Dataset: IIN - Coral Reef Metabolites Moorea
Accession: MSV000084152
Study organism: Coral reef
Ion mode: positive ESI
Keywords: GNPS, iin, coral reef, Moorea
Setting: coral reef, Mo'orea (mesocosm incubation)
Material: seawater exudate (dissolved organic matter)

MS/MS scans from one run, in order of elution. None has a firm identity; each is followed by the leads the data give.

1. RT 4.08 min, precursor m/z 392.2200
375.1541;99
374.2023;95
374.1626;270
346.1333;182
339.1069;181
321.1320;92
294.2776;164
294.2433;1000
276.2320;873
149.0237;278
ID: Tentative composition C18H35NO6P+.

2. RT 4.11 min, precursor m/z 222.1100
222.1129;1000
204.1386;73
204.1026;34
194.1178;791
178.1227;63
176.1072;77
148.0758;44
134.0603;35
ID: C12H16NO3+; most likely C12H15NO3 as [M+H]+. No structure assigned. Confidence 0.72.
Peak assignments: 134.0603 C8H8NO+ loss of C4H8O2 | 148.0758 C9H10NO+ loss of C3H6O2 | 176.1072 C11H14NO+ loss of CH2O2 | 178.1227 C11H16NO+ loss of CO2 | 194.1178 C11H16NO2+ loss of CO | 204.1026 C12H14NO2+ loss of H2O | 222.1129 C12H16NO3+ precursor

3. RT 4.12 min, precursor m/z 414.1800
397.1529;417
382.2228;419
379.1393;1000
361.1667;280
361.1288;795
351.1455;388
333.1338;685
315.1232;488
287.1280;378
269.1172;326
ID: Reads as metal adduct ion. Confidence 0.75.
